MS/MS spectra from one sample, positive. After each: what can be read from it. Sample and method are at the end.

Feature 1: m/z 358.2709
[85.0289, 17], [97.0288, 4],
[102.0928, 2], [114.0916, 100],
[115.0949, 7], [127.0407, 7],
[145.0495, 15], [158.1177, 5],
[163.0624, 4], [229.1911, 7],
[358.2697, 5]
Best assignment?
Formula candidates: C18H36N3O4+ (92% of fragment height). The first would be C18H35N3O4 as [M+H]+. Under C18H36N3O4+: fragment formulas: 229.1911 C12H25N2O2+, 158.1177 C8H16NO2+, 145.0495 C6H9O4+, 127.0407 C6H7O3+, 114.0916 C6H12NO+, 85.0289 C4H5O2+. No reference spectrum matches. RT 39 s.

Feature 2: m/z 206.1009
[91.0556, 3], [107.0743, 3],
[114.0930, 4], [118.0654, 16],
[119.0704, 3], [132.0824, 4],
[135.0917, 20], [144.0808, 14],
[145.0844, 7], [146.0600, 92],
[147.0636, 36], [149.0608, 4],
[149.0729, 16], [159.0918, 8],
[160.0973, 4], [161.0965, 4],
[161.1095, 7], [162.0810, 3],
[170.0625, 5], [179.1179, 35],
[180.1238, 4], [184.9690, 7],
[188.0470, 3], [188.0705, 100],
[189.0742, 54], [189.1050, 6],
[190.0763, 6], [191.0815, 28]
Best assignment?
Likely formula C11H12N2O2 ([M+H]+, ion C11H13N2O2+). The selected precursor is its M+1 isotope peak. RT 64 s.

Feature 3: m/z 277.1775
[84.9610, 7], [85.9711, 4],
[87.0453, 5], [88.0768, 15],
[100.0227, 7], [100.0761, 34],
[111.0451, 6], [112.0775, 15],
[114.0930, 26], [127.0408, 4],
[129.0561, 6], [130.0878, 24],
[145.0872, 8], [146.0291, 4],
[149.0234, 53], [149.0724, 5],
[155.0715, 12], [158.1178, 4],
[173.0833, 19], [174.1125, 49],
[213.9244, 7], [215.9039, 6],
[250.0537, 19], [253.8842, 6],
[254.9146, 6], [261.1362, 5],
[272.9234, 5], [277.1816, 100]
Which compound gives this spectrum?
Low-mass fragments fit 88.0768 C4H10NO+, 87.0453 C4H7O2+. No formula scored well. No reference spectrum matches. RT 71 s.

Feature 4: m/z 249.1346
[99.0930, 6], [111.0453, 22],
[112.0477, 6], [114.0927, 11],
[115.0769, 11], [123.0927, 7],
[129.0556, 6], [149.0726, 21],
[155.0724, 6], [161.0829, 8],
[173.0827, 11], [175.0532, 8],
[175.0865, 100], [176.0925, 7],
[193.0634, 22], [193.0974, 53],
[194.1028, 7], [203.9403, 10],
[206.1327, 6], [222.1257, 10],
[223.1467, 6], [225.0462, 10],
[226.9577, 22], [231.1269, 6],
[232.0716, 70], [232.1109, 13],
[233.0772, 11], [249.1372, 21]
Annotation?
Best ion formula, uncertain: C11H21O6+. This scan alone may not settle the call. Much of the strong signal is not assigned to this ion. RT 72 s.

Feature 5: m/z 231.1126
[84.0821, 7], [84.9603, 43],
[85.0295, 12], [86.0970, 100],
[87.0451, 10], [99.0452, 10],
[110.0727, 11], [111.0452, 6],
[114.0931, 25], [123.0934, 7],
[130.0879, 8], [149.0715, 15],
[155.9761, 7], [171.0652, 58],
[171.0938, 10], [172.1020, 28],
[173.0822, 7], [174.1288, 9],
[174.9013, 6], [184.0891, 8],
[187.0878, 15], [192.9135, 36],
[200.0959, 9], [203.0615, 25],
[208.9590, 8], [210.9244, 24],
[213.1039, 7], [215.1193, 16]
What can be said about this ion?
Low-mass fragments fit 123.0934 C7H11N2+, 87.0451 C4H7O2+, 86.0970 C5H12N+, 85.0295 C4H5O2+, 84.0821 C5H10N+. No formula scored well. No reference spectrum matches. RT 103 s.

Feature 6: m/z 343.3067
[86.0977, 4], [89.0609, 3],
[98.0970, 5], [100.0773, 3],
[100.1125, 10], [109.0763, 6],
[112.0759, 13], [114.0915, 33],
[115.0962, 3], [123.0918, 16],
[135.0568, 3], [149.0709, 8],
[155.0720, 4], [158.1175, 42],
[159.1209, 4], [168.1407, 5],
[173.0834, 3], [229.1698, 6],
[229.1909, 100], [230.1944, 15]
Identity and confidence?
Low-mass fragments fit 100.1125 C6H14N+. Formula candidates: C18H39N4O2+ (87% of fragment height). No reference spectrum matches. RT 156 s.

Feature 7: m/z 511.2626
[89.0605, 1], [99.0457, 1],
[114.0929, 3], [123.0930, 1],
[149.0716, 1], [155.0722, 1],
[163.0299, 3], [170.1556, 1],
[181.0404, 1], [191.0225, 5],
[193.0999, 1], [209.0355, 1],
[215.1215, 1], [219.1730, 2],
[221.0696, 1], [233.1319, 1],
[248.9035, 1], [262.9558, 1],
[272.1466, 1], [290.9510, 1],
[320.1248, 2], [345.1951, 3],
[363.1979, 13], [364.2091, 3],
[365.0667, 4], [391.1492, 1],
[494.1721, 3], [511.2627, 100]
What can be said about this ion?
Likely formula C23H40N2O9 ([M+Na]+, ion C23H40N2NaO9+). This ion alone may not settle the call. RT 172 s.
Fragment ions: 89.0605 = C4H9O2+; 99.0457 = C5H7O2+; 114.0929 = C6H12NO+; 123.0930 = C7H11N2+; 149.0716 = C8H9N2O+; 170.1556 = C10H20NO+; 511.2627 = C23H40N2NaO9+ (precursor)

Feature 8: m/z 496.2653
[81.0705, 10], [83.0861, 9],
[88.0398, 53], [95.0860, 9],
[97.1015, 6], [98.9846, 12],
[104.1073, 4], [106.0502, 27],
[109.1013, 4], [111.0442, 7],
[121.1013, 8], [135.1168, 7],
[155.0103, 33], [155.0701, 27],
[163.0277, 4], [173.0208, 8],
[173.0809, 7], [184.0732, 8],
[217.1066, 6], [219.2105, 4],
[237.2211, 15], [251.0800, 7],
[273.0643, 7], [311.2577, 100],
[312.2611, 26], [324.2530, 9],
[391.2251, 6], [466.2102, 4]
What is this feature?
A weak lead: LPS 16:1, C22H42NO9P, [M+H]+. RT 335 s.
Fragment ions: 81.0705 = C6H9+; 83.0861 = C6H11+; 88.0398 = C3H6NO2+; 95.0860 = C7H11+; 97.1015 = C7H13+; 98.9846 = H4O4P+; 104.1073 = C5H14NO+; 106.0502 = C3H8NO3+; 109.1013 = C8H13+; 111.0442 = C6H7O2+; 121.1013 = C9H13+; 135.1168 = C10H15+; 155.0103 = C3H8O5P+; 173.0208 = C3H10O6P+; 184.0732 = C5H15NO4P+; 217.1066 = C10H17O5+; 219.2105 = C16H27+; 237.2211 = C16H29O+; 311.2577 = C19H35O3+; 324.2530 = C19H34NO3+; 391.2251 = C19H36O6P+

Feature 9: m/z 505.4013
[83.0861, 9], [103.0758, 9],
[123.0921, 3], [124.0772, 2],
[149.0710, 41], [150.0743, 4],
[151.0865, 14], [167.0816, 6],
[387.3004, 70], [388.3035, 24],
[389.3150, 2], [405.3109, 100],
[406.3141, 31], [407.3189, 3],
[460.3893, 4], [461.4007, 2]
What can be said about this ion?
Low-mass fragments fit 83.0861 C6H11+. Formula candidates: C30H53N2O4+ (93% of fragment height). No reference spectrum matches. RT 511 s.

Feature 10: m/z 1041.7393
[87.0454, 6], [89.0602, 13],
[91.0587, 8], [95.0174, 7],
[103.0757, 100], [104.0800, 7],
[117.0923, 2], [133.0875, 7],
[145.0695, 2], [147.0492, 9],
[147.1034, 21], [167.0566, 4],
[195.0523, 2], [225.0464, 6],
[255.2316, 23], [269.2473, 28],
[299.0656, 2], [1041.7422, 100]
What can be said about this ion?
Low-mass fragments fit 89.0602 C4H9O2+, 87.0454 C4H7O2+. No formula scored well. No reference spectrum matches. RT 633 s.

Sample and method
Organism or sample type: Homo sapiens
Instrument: Q Exactive
Study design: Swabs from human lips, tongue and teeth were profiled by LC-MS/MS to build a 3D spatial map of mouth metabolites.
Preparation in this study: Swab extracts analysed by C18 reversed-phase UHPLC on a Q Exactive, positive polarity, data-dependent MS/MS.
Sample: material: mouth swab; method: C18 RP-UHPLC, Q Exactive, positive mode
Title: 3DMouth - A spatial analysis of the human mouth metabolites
Keywords: Human, Swab, Mouth, Teeth
